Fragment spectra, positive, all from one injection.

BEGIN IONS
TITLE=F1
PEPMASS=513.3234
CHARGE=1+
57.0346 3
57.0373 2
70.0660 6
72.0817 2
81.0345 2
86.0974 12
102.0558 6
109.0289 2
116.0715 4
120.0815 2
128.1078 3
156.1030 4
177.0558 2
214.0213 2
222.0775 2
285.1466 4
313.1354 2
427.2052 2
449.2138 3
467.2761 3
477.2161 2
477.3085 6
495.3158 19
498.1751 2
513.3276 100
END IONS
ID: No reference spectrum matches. Formula: undetermined. Precursor loses H2O to 495.3158. Low-mass fragments fit 156.1030 C8H14NO2+, 128.1078 C7H14NO+, 120.0815 C8H10N+, 116.0715 C5H10NO2+, 109.0289 C6H5O2+, 102.0558 C4H8NO2+. It comes off at 9.9 min.

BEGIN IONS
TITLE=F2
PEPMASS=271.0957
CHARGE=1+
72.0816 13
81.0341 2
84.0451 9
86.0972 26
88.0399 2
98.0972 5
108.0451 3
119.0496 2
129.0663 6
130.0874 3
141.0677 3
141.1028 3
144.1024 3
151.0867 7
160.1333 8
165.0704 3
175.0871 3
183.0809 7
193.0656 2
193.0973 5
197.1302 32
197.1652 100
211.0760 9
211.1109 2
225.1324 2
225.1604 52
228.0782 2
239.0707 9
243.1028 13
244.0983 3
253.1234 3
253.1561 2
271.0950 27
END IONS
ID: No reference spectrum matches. Formula: undetermined. Precursor loses CO to 243.1028. Low-mass fragments fit 129.0663 C5H9N2O2+, 86.0972 C5H12N+, 84.0451 C4H6NO+, 72.0816 C4H10N+. It comes off at 9.9 min.

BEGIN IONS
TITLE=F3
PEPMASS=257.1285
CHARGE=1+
60.0451 5 C2H6NO+ loss of C13H11NO
70.0657 5 C4H8N+ loss of C11H9NO2
81.0342 9 C5H5O+ loss of C10H12N2O
84.0816 30 C5H10N+ loss of C10H7NO2
86.0972 13 C5H12N+ loss of C10H5NO2
91.0547 5 C7H7+ loss of C8H10N2O2
123.0451 4 C7H7O2+ loss of C8H10N2
126.0552 6 C6H8NO2+ loss of C9H9N
140.0708 5 C7H10NO2+ loss of C8H7N
143.0581 8
144.1024 7
146.0598 6 C9H8NO+ loss of C6H9NO
151.0872 6 C8H11N2O+ loss of C7H6O
159.0646 5
180.0657 22
187.0757 8 C12H11O2+ loss of C3H6N2
187.0941 5
201.1399 6 C13H17N2+ loss of C2O2
208.0608 34
211.0284 7
211.1482 5
212.0718 7 C13H10NO2+ loss of C2H7N
212.1078 18 C14H14NO+ loss of CH3NO
212.1289 7
214.0864 4 C13H12NO2+ loss of C2H5N
215.0701 7
215.0908 8
229.0619 17
229.0876 13
229.1349 27 C14H17N2O+ loss of CO
230.0846 8
239.0284 4
239.0697 7
240.0707 5
240.1022 42 C15H14NO2+ loss of NH3
257.1287 100 C15H17N2O2+ (precursor)
END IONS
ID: Best ion formula, uncertain: C15H17N2O2+. The call may need more than this one scan. It comes off at 9.8 min.

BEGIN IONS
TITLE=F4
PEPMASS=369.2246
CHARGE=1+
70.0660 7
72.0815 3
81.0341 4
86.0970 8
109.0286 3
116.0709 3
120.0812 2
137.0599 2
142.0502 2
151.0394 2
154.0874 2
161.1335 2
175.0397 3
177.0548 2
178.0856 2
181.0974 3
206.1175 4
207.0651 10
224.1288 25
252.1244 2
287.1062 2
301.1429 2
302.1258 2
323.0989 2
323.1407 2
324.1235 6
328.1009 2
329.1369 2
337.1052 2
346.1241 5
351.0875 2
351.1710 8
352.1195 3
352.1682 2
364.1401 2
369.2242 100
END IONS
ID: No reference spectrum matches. Formula: undetermined. Low-mass fragments fit 161.1335 C12H17+, 154.0874 C8H12NO2+, 142.0502 C6H8NO3+, 120.0812 C8H10N+, 116.0709 C5H10NO2+, 109.0286 C6H5O2+, 86.0970 C5H12N+, 81.0341 C5H5O+, 72.0815 C4H10N+. It comes off at 9.9 min.

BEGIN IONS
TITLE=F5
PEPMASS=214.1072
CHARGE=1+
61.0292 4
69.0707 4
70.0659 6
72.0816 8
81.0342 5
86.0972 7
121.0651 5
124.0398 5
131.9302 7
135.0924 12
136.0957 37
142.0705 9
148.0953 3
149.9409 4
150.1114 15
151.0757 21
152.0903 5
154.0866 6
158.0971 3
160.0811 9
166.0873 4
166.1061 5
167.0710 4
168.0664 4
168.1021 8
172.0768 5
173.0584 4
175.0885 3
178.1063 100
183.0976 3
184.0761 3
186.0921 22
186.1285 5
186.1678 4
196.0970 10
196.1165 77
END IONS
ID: Best ion formula, uncertain: C10H16NO4+. It comes off at 9.9 min.

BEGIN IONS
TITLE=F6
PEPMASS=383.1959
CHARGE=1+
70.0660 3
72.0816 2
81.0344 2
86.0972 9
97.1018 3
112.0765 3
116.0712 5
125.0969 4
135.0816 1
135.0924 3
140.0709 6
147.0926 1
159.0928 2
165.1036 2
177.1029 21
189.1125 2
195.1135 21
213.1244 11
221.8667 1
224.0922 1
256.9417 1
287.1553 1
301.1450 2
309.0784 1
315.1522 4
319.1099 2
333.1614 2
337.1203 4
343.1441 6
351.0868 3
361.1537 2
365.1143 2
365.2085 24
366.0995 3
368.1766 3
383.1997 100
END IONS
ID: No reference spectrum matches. Formula: undetermined. Low-mass fragments fit 159.0928 C10H11N2+, 147.0926 C9H11N2+, 140.0709 C7H10NO2+, 135.0924 C8H11N2+, 135.0816 C9H11O+, 125.0969 C8H13O+, 116.0712 C5H10NO2+, 112.0765 C6H10NO+, 97.1018 C7H13+, 86.0972 C5H12N+, 81.0344 C5H5O+, 72.0816 C4H10N+. It comes off at 9.9 min.

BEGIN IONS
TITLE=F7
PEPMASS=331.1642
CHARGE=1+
70.0660 21 C4H8N+
72.0814 8 C4H10N+
86.0972 33 C5H12N+
95.0133 5
97.0287 4
119.0493 4
120.0815 12 C8H10N+
132.1021 4
136.0760 20 C8H10NO+ loss of C5H14ClN5O
137.0599 6
137.0797 13
138.0921 15 C8H12NO+ loss of C5H12ClN5O
144.1024 100 C7H14NO2+ loss of C6H10ClN5
160.1335 12 C8H18NO2+ loss of C5H6ClN5
165.0547 4 C4H10ClN4O+ loss of C9H14N2O
166.0865 5
177.1031 5 C10H13N2O+ loss of C3H11ClN4O
186.0923 14
188.1071 4
195.1135 10
200.1079 9
232.0970 5 C8H15ClN5O+ loss of C5H9NO
234.1498 72 C9H21ClN5+ loss of C4H3NO2
243.0654 5 C9H12ClN4O2+ loss of C4H12N2
268.0967 5 C11H15ClN5O+ loss of C2H9NO
271.0984 6
285.1268 7
286.1079 5 C11H17ClN5O2+ loss of C2H7N
296.1292 5 C13H19ClN5O+ loss of H2O + NH3
300.1219 6
313.1200 5
313.1608 14
313.2141 18
314.1023 7
314.1396 10 C13H21ClN5O2+ loss of NH3
331.1649 16 C13H24ClN6O2+ (precursor)
END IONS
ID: Best ion formula, uncertain: C13H24ClN6O2+. It comes off at 9.9 min.

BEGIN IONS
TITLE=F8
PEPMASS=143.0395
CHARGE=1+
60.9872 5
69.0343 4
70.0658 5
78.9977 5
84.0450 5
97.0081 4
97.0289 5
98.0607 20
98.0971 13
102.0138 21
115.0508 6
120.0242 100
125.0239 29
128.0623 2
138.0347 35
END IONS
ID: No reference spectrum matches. Formula: undetermined. Low-mass fragments fit 98.0607 C5H8NO+, 70.0658 C4H8N+. It comes off at 9.9 min.

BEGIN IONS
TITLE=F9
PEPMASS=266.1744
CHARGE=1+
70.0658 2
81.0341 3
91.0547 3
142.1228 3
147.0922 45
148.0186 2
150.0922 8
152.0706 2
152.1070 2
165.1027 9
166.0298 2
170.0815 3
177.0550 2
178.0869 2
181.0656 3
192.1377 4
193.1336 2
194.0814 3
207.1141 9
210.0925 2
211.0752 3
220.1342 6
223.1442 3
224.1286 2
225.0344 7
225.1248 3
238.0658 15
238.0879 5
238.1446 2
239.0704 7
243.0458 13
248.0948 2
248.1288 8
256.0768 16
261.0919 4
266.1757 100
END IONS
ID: Best ion formula, uncertain: C15H24NO3+. The call may need more than this one scan. It comes off at 9.9 min.

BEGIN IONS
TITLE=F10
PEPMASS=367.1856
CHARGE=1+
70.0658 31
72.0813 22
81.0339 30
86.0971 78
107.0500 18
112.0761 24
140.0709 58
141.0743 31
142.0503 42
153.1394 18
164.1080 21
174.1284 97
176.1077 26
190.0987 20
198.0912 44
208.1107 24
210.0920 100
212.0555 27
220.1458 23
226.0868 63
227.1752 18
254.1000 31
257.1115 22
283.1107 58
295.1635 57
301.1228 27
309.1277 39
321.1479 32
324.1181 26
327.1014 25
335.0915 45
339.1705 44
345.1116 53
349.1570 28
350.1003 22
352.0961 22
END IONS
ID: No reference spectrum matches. Formula: undetermined. Precursor loses C8H13NO5 to 164.1080. Low-mass fragments fit 174.1284 C12H16N+, 164.1080 C10H14NO+, 153.1394 C9H17N2+, 142.0503 C6H8NO3+, 140.0709 C7H10NO2+, 112.0761 C6H10NO+, 107.0500 C7H7O+, 86.0971 C5H12N+, 81.0339 C5H5O+, 72.0813 C4H10N+, 70.0658 C4H8N+. It comes off at 9.9 min.

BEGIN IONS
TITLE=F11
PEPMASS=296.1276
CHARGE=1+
69.0705 3
70.0657 4 C4H8N+
72.0813 8 C4H10N+
81.0340 5 C5H5O+
81.0704 3
86.0972 14
138.0920 14 C8H12NO+ loss of C10H6O2
140.1071 5
142.0501 3
152.1074 6
161.0599 4
163.0757 14 C10H11O2+ loss of C8H7NO
164.1081 3
177.0552 3
183.0810 3
186.0919 100 C12H12NO+ loss of C6H6O2
187.0980 5
193.0976 5
193.1338 7
198.1129 5
201.0549 3
220.8591 4
221.1295 18
230.0979 3
238.0666 3
250.1080 7
250.1445 5
254.0817 4
255.0639 3
256.0755 5
265.0869 4 C17H13O3+ loss of CH5N
268.0980 9 C16H14NO3+ loss of C2H4
274.0879 5
278.0829 3
278.1411 5
296.1285 24 C18H18NO3+ (precursor)
END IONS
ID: Best ion formula, uncertain: C18H18NO3+. It comes off at 9.9 min.

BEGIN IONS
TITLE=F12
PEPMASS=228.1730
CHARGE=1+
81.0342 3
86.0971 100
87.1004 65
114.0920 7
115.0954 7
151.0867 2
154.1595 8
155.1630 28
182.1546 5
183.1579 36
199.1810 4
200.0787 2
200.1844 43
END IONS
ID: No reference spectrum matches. Formula: undetermined. Low-mass fragments fit 154.1595 C10H20N+, 114.0920 C6H12NO+, 86.0971 C5H12N+. It comes off at 9.8 min.

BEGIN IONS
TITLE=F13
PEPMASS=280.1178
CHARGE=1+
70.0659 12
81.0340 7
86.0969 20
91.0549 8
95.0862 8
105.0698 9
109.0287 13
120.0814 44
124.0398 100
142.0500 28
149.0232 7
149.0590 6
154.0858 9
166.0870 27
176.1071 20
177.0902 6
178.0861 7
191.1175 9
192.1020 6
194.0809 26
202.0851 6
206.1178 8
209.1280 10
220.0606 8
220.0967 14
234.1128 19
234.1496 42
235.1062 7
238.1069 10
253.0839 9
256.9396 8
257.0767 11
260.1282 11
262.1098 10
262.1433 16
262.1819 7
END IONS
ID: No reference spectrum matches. Formula: undetermined. Precursor loses CH2O2 to 234.1128, C2H4O2 to 220.0967. Low-mass fragments fit 124.0398 C6H6NO2+, 120.0814 C8H10N+, 109.0287 C6H5O2+, 105.0698 C8H9+, 95.0862 C7H11+, 91.0549 C7H7+, 86.0969 C5H12N+, 81.0340 C5H5O+, 70.0659 C4H8N+. It comes off at 9.9 min.

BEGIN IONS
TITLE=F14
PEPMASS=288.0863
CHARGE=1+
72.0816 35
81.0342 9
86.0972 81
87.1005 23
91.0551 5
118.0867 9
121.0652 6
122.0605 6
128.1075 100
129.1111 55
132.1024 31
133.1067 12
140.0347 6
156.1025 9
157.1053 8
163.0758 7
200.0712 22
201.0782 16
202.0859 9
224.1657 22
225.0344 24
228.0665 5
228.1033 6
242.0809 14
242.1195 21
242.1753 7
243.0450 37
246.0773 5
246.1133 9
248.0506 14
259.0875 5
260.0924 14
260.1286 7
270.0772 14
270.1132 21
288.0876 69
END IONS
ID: Ion C15H14NO5+, likely [M+H]+ of C15H13NO5; structure open. It comes off at 9.9 min.

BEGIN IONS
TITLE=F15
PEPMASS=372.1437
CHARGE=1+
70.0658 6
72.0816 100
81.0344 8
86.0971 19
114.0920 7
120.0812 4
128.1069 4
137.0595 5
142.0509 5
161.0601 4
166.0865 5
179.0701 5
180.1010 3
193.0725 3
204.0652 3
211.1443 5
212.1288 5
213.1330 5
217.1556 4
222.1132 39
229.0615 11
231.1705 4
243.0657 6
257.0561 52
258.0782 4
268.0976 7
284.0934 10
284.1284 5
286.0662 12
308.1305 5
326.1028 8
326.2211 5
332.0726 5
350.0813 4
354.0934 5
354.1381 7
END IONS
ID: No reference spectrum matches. Formula: undetermined. Low-mass fragments fit 114.0920 C6H12NO+, 86.0971 C5H12N+, 81.0344 C5H5O+, 72.0816 C4H10N+, 70.0658 C4H8N+. It comes off at 9.8 min.

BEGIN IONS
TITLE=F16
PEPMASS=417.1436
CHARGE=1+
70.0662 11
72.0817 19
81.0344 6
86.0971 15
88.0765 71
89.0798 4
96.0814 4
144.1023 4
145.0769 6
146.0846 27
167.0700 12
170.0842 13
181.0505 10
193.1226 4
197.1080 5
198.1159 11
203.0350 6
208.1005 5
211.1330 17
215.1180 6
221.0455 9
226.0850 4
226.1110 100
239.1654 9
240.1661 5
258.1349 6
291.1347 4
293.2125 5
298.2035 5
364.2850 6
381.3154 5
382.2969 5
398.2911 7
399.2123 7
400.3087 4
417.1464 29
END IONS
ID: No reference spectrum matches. Formula candidates: C16H25N4O7S+ (score 0.11, explains 76%). Low-mass fragments fit 145.0769 C9H9N2+, 88.0765 C4H10NO+, 86.0971 C5H12N+, 81.0344 C5H5O+. It comes off at 9.8 min.

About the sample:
Source given for the study: cereal vinegar sediment (food)
Acquired on: Q Exactive HF-X
Preparation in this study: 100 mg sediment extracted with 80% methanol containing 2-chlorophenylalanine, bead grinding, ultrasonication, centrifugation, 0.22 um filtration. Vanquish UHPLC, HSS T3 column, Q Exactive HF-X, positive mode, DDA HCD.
Sample metadata: material: cereal vinegar sediment; method: positive mode, HSS T3, Q Exactive HF-X; extract: 80% methanol
Project: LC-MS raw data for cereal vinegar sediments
Keywords: cereal vinegar sediment, LC-MS
Accession: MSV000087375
